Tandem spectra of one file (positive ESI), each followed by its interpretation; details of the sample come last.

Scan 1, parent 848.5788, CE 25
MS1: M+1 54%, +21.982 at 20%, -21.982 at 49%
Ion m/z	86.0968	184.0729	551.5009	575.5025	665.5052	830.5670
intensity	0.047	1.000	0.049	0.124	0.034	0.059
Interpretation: Likely formula C48H82NO9P ([M+H]+, ion C48H83NO9P+). Class: Glycerophospholipids. Elutes at 6.5 min.
Peaks:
  m/z 86.0968 C5H12N+
  m/z 184.0729 C5H15NO4P+
  m/z 575.5025 C37H67O4+

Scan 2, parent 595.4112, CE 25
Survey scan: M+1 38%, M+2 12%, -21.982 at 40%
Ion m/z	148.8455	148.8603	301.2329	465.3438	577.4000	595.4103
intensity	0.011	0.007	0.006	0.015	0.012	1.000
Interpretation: Likely formula C31H60N2O5S ([M+Na]+, ion C31H60N2NaO5S+). Class: Fatty Acyls. Another ion of the same compound would help confirm this. Elutes at 6.5 min.
Peaks:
  m/z 301.2329 C16H33N2OS+
  m/z 577.4000 C31H58N2NaO4S+
  m/z 595.4103 precursor

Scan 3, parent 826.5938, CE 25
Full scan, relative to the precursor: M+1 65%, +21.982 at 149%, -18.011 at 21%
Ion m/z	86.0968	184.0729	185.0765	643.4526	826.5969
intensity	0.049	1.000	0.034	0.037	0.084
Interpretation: Probably PC 38:4;O, C46H84NO9P, as [M+H]+. Elutes at 6.5 min.
Peaks:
  m/z 86.0968 C5H12N+
  m/z 184.0729 C5H15NO4P+
  m/z 826.5969 precursor

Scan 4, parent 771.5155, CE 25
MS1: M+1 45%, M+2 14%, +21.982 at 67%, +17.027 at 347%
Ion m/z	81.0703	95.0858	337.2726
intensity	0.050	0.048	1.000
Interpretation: The ion is C42H76O10P+. Elutes at 6.4 min.

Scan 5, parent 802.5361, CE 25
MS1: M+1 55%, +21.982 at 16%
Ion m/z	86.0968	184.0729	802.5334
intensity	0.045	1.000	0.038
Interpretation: Likely formula C46H76NO8P ([M+H]+, ion C46H77NO8P+). Class: Glycerophospholipids. Elutes at 6.4 min.
Peaks:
  m/z 86.0968 C5H12N+
  m/z 184.0729 C5H15NO4P+
  m/z 802.5334 precursor

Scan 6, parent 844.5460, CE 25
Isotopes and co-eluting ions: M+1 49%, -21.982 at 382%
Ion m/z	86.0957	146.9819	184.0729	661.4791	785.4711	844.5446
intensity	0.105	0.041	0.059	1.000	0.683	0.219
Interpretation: Probably PC 38:6;O, C46H80NO9P, as [M+Na]+. Elutes at 6.3 min.
Peaks:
  m/z 86.0957 C5H12N+
  m/z 146.9819 C2H5NaO4P+
  m/z 785.4711 C43H71NaO9P+
  m/z 844.5446 precursor

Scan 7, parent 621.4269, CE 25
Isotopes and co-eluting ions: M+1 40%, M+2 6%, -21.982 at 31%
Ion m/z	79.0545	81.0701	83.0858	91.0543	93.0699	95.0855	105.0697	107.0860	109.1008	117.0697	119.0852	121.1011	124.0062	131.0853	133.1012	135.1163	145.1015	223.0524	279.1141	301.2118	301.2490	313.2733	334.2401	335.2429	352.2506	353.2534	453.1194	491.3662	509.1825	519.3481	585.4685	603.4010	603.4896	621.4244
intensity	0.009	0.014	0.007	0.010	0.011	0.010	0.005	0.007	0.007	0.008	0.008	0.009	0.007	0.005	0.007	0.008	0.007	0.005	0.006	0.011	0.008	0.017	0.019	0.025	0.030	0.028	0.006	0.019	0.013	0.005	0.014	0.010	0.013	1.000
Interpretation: Small ions: 145.1015 C11H13+, 133.1012 C10H13+, 131.0853 C10H11+, 121.1011 C9H13+, 119.0852 C9H11+, 117.0697 C9H9+, 109.1008 C8H13+, 107.0860 C8H11+, 105.0697 C8H9+, 95.0855 C7H11+, 93.0699 C7H9+, 91.0543 C7H7+, 83.0858 C6H11+, 81.0701 C6H9+, 79.0545 C6H7+. Often a marker: 91.0543 (benzyl or tropylium); isomers are possible. Elutes at 6.5 min.

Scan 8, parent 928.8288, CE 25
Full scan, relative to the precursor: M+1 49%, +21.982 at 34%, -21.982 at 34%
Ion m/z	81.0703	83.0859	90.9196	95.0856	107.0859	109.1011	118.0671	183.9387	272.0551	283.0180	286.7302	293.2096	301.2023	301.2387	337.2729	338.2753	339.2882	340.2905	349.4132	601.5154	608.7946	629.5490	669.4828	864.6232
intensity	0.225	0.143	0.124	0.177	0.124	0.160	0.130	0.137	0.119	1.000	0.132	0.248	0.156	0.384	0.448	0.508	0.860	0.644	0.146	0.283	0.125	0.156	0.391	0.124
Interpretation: The ion is C59H110NO6+. Elutes at 6.5 min.

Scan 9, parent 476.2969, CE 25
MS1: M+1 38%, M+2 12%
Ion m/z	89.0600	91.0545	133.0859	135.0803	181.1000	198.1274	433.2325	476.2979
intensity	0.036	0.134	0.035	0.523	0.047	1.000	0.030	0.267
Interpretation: Tentative formulas, best first: C25H43NNaO6+ (score 0.12, explains 77%). Small ions: 91.0545 C7H7+. Elutes at 6.5 min.

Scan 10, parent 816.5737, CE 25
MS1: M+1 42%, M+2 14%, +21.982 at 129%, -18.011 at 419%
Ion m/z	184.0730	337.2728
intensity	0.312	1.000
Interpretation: The ion is C44H83NO10P+. Elutes at 6.4 min.

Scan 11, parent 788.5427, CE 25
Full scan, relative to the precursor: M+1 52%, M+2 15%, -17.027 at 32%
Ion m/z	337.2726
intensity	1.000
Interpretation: The ion is C42H79NO10P+. This scan alone may not settle the call. Elutes at 6.4 min.

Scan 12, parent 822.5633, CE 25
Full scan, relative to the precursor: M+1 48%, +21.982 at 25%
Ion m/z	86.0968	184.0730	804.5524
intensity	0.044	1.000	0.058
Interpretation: Probably PC 38:6;O, C46H80NO9P, as [M+H]+. Elutes at 6.3 min.
Peaks:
  m/z 86.0968 C5H12N+
  m/z 184.0730 C5H15NO4P+
  m/z 804.5524 C46H79NO8P+

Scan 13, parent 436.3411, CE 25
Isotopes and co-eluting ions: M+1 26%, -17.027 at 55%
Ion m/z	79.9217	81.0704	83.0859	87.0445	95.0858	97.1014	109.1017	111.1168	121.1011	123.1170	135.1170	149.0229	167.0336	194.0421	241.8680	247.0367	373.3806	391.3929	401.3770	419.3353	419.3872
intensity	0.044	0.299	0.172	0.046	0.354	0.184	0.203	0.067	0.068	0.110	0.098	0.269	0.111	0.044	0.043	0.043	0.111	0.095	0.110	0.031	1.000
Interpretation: Tentative composition C26H46NO4+. This scan alone may not settle the call. Elutes at 6.3 min.
Possible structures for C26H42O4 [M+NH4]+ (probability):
  Dinonyl phthalate, CCCCCCCCCOC(=O)c1ccccc1C(=O)OCCCCCCCCC 8%
  2-octadecoxycarbonylbenzoic acid, CCCCCCCCCCCCCCCCCCOC(=O)c1ccccc1C(=O)O 5%
  bis(2-ethylheptyl) benzene-1,2-dicarboxylate, CCCCCC(CC)COC(=O)c1ccccc1C(=O)OCC(CC)CCCCC 3%
  Octyl decyl phthalate, CCCCCCCCCCOC(=O)c1ccccc1C(=O)OCCCCCCCC 3%
  none of these 81%
Peaks:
  m/z 81.0704 C6H9+
  m/z 83.0859 C6H11+
  m/z 87.0445 C4H7O2+
  m/z 95.0858 C7H11+
  m/z 97.1014 C7H13+
  m/z 109.1017 C8H13+
  m/z 111.1168 C8H15+
  m/z 121.1011 C9H13+
  m/z 123.1170 C9H15+
  m/z 135.1170 C10H15+
  m/z 149.0229 C8H5O3+
  m/z 167.0336 C8H7O4+

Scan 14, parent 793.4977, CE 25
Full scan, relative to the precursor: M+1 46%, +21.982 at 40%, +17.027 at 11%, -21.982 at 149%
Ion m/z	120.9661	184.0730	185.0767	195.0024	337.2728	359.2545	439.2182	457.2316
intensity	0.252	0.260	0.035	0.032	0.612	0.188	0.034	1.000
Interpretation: Likely formula C42H75O10P ([M+Na]+, ion C42H75NaO10P+). Class: Glycerophospholipids. Elutes at 6.4 min.
Peaks:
  m/z 184.0730 C9H12O4+•
  m/z 337.2728 C19H38NaO3+
  m/z 457.2316 C21H39NaO7P+

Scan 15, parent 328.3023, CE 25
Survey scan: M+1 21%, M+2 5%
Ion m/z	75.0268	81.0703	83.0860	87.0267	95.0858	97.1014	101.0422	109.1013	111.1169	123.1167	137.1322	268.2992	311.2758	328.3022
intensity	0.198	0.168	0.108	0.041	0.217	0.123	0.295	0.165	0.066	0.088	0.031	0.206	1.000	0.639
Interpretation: Likely formula C20H41NS ([M+H]+, ion C20H42NS+). Elutes at 6.4 min.
Possible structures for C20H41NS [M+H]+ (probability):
  CCCCCCCCCCCCCCCCCC1NCCS1 (in silico) 7%
  CCCCCCCCCCCCCCCCC1(C)NCCS1 (in silico) 4%
  none of these 89%
Peaks:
  m/z 75.0268 C3H7S+
  m/z 81.0703 C6H9+
  m/z 83.0860 C6H11+
  m/z 87.0267 C4H7S+
  m/z 95.0858 C7H11+
  m/z 97.1014 C7H13+
  m/z 101.0422 C5H9S+
  m/z 109.1013 C8H13+
  m/z 111.1169 C8H15+
  m/z 123.1167 C9H15+
  m/z 268.2992 C18H38N+
  m/z 328.3022 precursor

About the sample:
Sample origin: Mus musculus
Instrument: Thermo Q Exactive Plus Orbitrap
Sample: genotype: wild type; method: positive mode, reversed phase C18; treatment: 24 h fasting, no NAC; material: liver; chromatography: Reversed phase; ACQUITY UPLC CSH C18 (100 x 2.1mm,1.7um)
Data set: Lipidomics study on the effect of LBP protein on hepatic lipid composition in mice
